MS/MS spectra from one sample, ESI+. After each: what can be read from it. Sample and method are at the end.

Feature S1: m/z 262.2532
m/z 57.070 <11> "C4H9+" | 68.049 <10> "C4H6N+" | 70.065 <17> "C4H8N+" | 86.060 <18> | 91.054 <6> "C7H7+" | 94.065 <100> "C6H8N+" | 114.055 <8> | 120.081 <40> "C8H10N+" | 121.084 <43> | 136.075 <6> | 137.079 <9> | 146.060 <7> | 202.050 <11> | 262.254 <50> "precursor"
C18H32N+; most likely C18H31N as [M+H]+. No structure assigned. RT 544 s.

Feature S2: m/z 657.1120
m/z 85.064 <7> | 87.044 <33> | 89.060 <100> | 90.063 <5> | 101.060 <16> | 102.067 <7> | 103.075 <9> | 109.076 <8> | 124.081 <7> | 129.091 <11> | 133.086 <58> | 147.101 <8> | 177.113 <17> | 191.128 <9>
Fragments with one fitting formula: 147.101 C7H15O3+, 133.086 C6H13O3+, 129.091 C7H13O2+, 109.076 C6H9N2+, 103.075 C5H11O2+, 101.060 C5H9O2+, 89.060 C4H9O2+, 87.044 C4H7O2+, 85.064 C5H9O+. Possible markers: 133.086 (polyethylene glycol unit), 89.060 (polyethylene glycol unit). RT 538 s.

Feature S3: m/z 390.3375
m/z 83.050 <4> | 91.055 <100> "C7H7+" | 117.070 <6> "C9H9+" | 175.017 <9> | 176.020 <9> | 177.021 <7> | 177.091 <5> "C11H13O2+" | 194.155 <4> | 238.256 <9> | 240.272 <4> | 298.277 <23> | 333.137 <3> | 334.141 <8> | 390.341 <42>
C25H44NO2+; most likely C25H44NO2 as [M]+. No structure assigned. RT 547 s.

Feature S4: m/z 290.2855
m/z 58.065 <33> "C3H8N+" | 91.054 <100> "C7H7+" | 198.222 <22> "C13H28N+ (loss of C7H8)" | 205.050 <14> | 290.285 <19> "precursor"
[M]+ of C20H36N; probably benzyl-dimethyl-undecylazanium, CCCCCCCCCCC[N+](C)(C)Cc1ccccc1 or a near isomer. RT 546 s.
Candidates for C20H36N [M]+, with the chance of each: benzyl-dimethyl-undecylazanium, CCCCCCCCCCC[N+](C)(C)Cc1ccccc1, p=74%; not listed, p=26%

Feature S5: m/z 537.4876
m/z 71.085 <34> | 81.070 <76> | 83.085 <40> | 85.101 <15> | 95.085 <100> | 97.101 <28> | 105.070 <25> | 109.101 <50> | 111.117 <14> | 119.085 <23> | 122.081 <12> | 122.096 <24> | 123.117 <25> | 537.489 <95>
Formula candidates: C34H65O4+ 0.56. Top candidate: [M+H]+ of C34H64O4. Assuming C34H65O4+: main product ions: 123.117 C9H15+, 119.085 C9H11+, 111.117 C8H15+, 109.101 C8H13+, 105.070 C8H9+, 97.101 C7H13+, 95.085 C7H11+, 85.101 C6H13+, 83.085 C6H11+, 81.070 C6H9+, 71.085 C5H11+. RT 551 s.

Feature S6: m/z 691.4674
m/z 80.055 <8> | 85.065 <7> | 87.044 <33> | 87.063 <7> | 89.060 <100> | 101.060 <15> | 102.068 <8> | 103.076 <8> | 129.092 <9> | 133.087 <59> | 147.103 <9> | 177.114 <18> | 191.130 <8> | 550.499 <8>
Fragments with one fitting formula: 89.060 C4H9O2+, 87.044 C4H7O2+, 85.065 C5H9O+. Possible markers: 89.060 (polyethylene glycol unit). RT 546 s.

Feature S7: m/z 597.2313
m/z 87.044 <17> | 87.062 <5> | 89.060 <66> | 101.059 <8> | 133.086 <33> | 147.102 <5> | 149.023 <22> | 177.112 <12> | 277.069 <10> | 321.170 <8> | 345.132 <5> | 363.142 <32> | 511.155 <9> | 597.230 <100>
Fragments with one fitting formula: 147.102 C7H15O3+, 133.086 C6H13O3+, 101.059 C5H9O2+, 89.060 C4H9O2+, 87.044 C4H7O2+. Possible markers: 133.086 (polyethylene glycol unit), 89.060 (polyethylene glycol unit). Formula candidates: C25H42O14P+ 0.49; C30H38NaO11+ 0.16. RT 533 s.

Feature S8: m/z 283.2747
m/z 57.070 <7> "C4H9+" | 58.065 <6> "C3H8N+" | 71.085 <4> "C5H11+" | 89.059 <14> | 91.054 <5> "C7H7+" | 113.964 <4> | 115.086 <38> "C5H11N2O+" | 135.100 <3> | 143.045 <3> | 171.040 <5> | 208.883 <6> | 231.899 <6> | 265.263 <3> "C17H33N2+ (loss of H2O)" | 283.275 <100> "precursor"
Tentative composition C17H35N2O+. A better scan would help confirm this. RT 540 s.

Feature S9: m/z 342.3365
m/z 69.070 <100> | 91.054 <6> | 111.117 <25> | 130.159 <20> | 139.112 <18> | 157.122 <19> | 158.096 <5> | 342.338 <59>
Formula candidates: C21H44NO2+ 0.84. Top candidate: [M+H]+ of C21H43NO2. Assuming C21H44NO2+: peaks explained: 157.122 C9H17O2+, 139.112 C9H15O+, 130.159 C8H20N+, 111.117 C8H15+, 91.054 C7H7+, 69.070 C5H9+. RT 537 s.

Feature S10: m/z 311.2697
m/z 89.060 <1> | 91.054 <2> "C7H7+" | 111.043 <1> "C6H7O2+" | 128.838 <1> | 143.081 <22> "C6H11N2O2+" | 209.117 <8> | 237.112 <4> | 311.270 <100> "precursor"
Tentative composition C18H35N2O2+. RT 539 s.

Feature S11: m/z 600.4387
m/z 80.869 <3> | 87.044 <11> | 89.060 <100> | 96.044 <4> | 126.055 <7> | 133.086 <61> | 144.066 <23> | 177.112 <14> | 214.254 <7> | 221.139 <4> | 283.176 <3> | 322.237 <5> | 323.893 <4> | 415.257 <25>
Fragments with one fitting formula: 144.066 C6H10NO3+, 133.086 C6H13O3+, 126.055 C6H8NO2+, 89.060 C4H9O2+, 87.044 C4H7O2+. Possible markers: 133.086 (polyethylene glycol unit), 89.060 (polyethylene glycol unit). RT 550 s.

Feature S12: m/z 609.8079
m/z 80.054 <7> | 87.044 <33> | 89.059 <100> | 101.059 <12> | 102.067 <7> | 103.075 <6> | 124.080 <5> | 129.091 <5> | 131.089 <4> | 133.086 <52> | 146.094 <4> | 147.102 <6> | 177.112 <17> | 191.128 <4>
Fragments with one fitting formula: 147.102 C7H15O3+, 133.086 C6H13O3+, 129.091 C7H13O2+, 103.075 C5H11O2+, 101.059 C5H9O2+, 89.059 C4H9O2+, 87.044 C4H7O2+. Possible markers: 133.086 (polyethylene glycol unit), 89.059 (polyethylene glycol unit). RT 538 s.

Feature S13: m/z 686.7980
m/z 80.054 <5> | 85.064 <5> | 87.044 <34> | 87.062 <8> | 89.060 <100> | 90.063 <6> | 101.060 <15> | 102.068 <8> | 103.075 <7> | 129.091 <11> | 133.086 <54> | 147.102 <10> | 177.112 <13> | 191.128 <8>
Fragments with one fitting formula: 147.102 C7H15O3+, 133.086 C6H13O3+, 129.091 C7H13O2+, 103.075 C5H11O2+, 101.060 C5H9O2+, 89.060 C4H9O2+, 87.044 C4H7O2+. Possible markers: 133.086 (polyethylene glycol unit), 89.060 (polyethylene glycol unit). RT 538 s.

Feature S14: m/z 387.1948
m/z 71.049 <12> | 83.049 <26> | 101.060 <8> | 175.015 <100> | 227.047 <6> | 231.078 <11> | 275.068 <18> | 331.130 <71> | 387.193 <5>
Neutral losses: C4H8 to 331.130. Fragments with one fitting formula: 101.060 C5H9O2+, 83.049 C5H7O+, 71.049 C4H7O+. RT 549 s.

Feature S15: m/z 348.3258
m/z 72.081 <14> "C4H10N+" | 91.054 <100> "C7H7+" | 211.206 <4> | 212.209 <15> | 213.212 <10> | 240.269 <8> "C16H34N+" | 256.263 <4> | 348.326 <58> "precursor"
C23H42NO+; most likely C23H42NO as [M]+. No structure assigned. Class: Benzene and substituted derivatives. RT 553 s.

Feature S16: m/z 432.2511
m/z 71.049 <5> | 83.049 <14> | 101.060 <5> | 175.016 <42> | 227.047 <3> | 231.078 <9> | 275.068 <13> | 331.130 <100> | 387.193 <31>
Fragments with one fitting formula: 83.049 C5H7O+. Formula candidates: C21H39NO6P+ 0.45. RT 550 s.

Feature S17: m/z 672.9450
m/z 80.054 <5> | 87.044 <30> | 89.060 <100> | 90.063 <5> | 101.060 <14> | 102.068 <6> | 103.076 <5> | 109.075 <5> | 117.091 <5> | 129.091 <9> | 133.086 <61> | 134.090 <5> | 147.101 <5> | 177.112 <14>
Fragments with one fitting formula: 147.101 C7H15O3+, 133.086 C6H13O3+, 129.091 C7H13O2+, 117.091 C6H13O2+, 103.076 C5H11O2+, 101.060 C5H9O2+, 89.060 C4H9O2+, 87.044 C4H7O2+. Possible markers: 133.086 (polyethylene glycol unit), 89.060 (polyethylene glycol unit). RT 537 s.

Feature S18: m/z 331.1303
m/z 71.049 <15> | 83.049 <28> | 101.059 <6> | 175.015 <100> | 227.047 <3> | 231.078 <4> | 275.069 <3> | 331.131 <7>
Fragments with one fitting formula: 101.059 C5H9O2+, 83.049 C5H7O+, 71.049 C4H7O+. Formula candidates: C15H24O6P+ 0.40; C20H20NaO3+ 0.12. RT 550 s.

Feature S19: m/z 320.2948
m/z 107.049 <100> "C7H7O+" | 212.237 <34> "C14H30N+" | 214.253 <10> "C14H32N+" | 320.295 <36> "precursor"
[M]+ of C21H38NO; probably dodecyl-[(3-hydroxyphenyl)methyl]-dimethylazanium, CCCCCCCCCCCC[N+](C)(C)Cc1cccc(O)c1 or a near isomer. Class: Benzene and substituted derivatives. RT 545 s.
Candidates for C21H38NO [M]+, with the chance of each: dodecyl-[(3-hydroxyphenyl)methyl]-dimethylazanium, CCCCCCCCCCCC[N+](C)(C)Cc1cccc(O)c1, p=77%; not listed, p=23%

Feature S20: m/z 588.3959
m/z 87.044 <29> "C4H7O2+" | 89.060 <100> "C4H9O2+" | 99.044 <7> "C5H7O2+" | 101.060 <10> "C5H9O2+" | 103.039 <19> "C4H7O3+" | 105.054 <4> "C4H9O3+" | 131.070 <8> "C6H11O3+" | 133.050 <8> "C5H9O4+" | 133.086 <59> "C6H13O3+" | 159.065 <4> "C7H11O4+" | 175.096 <5> "C8H15O4+" | 177.112 <14> "C8H17O4+" | 203.091 <6> "C9H15O5+" | 441.233 <4>
C27H58NO12+; most likely C27H54O12 as [M+NH4]+. No structure assigned. RT 534 s.
Candidates for C27H54O12 [M+NH4]+, with the chance of each: CC(C)OCCOCCOCCOCCOCCOCCOCCOCCOCCOCC(=O)OC(C)(C)C, p=19%; not listed, p=81%

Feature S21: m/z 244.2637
m/z 57.070 <10> "C4H9+" | 58.065 <100> "C3H8N+" | 62.060 <12> "C2H8NO+" | 244.264 <15> "precursor"
C15H34NO+; most likely C15H33NO as [M+H]+. No structure assigned. RT 547 s.
Candidates for C15H33NO [M+H]+, with the chance of each: laurixamine, CCCCCCCCCCCCOCCCN, p=48%; not listed, p=52%

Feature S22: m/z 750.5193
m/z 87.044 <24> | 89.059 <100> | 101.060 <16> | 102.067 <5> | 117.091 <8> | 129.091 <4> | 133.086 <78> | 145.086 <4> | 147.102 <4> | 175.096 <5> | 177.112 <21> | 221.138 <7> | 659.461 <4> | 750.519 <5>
Fragments with one fitting formula: 133.086 C6H13O3+, 117.091 C6H13O2+, 101.060 C5H9O2+, 89.059 C4H9O2+, 87.044 C4H7O2+. Possible markers: 133.086 (polyethylene glycol unit), 89.059 (polyethylene glycol unit). RT 546 s.

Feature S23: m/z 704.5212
m/z 81.071 <12> | 83.087 <5> | 87.045 <5> | 89.061 <21> | 95.087 <14> | 97.102 <5> | 109.103 <8> | 121.103 <4> | 133.088 <12> | 135.119 <4> | 294.283 <5> | 563.514 <100> "C33H72O4P+"
C38H75NO8P+; most likely C38H74NO8P as [M+H]+. No structure assigned. Class: Glycerophospholipids. RT 541 s.
Candidates for C38H74NO8P [M+H]+, with the chance of each: CCCCCCCCCCCCCCCC(=O)OCC(COP(=O)(O)OCCN)OC(=O)CCCCCCCC1CC1CCCCCC, p=11%; CCCCCCCCCCCCCCCC(=O)OC(COC(=O)CCCCCCCC1CC1CCCCCC)COP(=O)(O)OCCN, p=5%; not listed, p=84%

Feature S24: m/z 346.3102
m/z 71.086 <5> "C5H11+" | 81.070 <5> "C6H9+" | 91.054 <100> "C7H7+" | 211.206 <7> "C14H27O+" | 254.248 <31> "C16H32NO+ (loss of C7H8)" | 346.311 <37> "precursor"
C23H40NO+; most likely C23H40NO as [M]+. No structure assigned. Class: Benzene and substituted derivatives. RT 536 s.
Candidates for C23H40NO [M]+, with the chance of each: CC(=O)CCCCCCCCCCCC[N+](C)(C)Cc1ccccc1, p=6%; CCCCCCCCCCCC(=O)CC[N+](C)(C)Cc1ccccc1 (in silico), p=4%; CCCCCCCCC(=O)CCCCC[N+](C)(C)Cc1ccccc1 (in silico), p=3%; not listed, p=87%

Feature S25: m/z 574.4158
m/z 73.028 <26> "C3H5O2+" | 73.064 <5> "C4H9O+" | 80.054 <4> | 87.044 <18> "C4H7O2+" | 89.060 <100> "C4H9O2+" | 101.060 <9> "C5H9O2+" | 103.075 <3> | 117.091 <4> "C6H13O2+" | 133.086 <48> "C6H13O3+" | 147.101 <4> "C7H15O3+" | 177.112 <17> "C8H17O4+" | 221.139 <4>
C27H60NO11+; most likely C27H56O11 as [M+NH4]+. No structure assigned. Class: Organooxygen compounds. RT 543 s.

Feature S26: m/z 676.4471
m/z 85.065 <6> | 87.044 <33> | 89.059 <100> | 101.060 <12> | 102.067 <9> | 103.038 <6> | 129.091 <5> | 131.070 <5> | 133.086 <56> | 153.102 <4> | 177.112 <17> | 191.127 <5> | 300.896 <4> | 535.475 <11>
Fragments with one fitting formula: 133.086 C6H13O3+, 131.070 C6H11O3+, 129.091 C7H13O2+, 103.038 C4H7O3+, 101.060 C5H9O2+, 89.059 C4H9O2+, 87.044 C4H7O2+, 85.065 C5H9O+. Possible markers: 133.086 (polyethylene glycol unit), 89.059 (polyethylene glycol unit). RT 536 s.

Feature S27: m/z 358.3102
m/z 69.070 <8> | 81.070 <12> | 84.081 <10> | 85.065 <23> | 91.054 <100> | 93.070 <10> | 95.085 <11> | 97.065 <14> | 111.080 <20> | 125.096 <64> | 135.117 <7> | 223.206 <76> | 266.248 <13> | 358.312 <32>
Formula candidates: C24H40NO+ 0.77. Top candidate: [M+H]+ of C24H39NO. Assuming C24H40NO+: fragment formulas: 266.248 C17H32NO+, 223.206 C15H27O+, 135.117 C10H15+, 125.096 C8H13O+, 111.080 C7H11O+, 97.065 C6H9O+, 95.085 C7H11+, 93.070 C7H9+, 91.054 C7H7+, 85.065 C5H9O+, 84.081 C5H10N+, 81.070 C6H9+, 69.070 C5H9+. RT 554 s.

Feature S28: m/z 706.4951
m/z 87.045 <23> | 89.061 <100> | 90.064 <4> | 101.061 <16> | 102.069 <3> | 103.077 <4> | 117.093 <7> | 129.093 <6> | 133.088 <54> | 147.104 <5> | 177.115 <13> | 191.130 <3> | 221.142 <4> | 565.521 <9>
Tentative composition C33H72NO14+. A better scan would help confirm this. RT 546 s.

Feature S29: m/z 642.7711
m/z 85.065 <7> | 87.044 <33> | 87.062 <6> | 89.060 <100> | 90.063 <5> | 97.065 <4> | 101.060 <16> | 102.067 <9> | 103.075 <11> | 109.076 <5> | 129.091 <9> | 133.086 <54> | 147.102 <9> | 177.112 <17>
Fragments with one fitting formula: 147.102 C7H15O3+, 133.086 C6H13O3+, 129.091 C7H13O2+, 109.076 C6H9N2+, 103.075 C5H11O2+, 101.060 C5H9O2+, 89.060 C4H9O2+, 87.044 C4H7O2+, 85.065 C5H9O+. Possible markers: 133.086 (polyethylene glycol unit), 89.060 (polyethylene glycol unit). RT 540 s.

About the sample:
Organism: Escherichia coli
Instrument: Orbitrap ID-X
Sample metadata: extract: butanol; method: Orbitrap ID-X LC-MS/MS
Project: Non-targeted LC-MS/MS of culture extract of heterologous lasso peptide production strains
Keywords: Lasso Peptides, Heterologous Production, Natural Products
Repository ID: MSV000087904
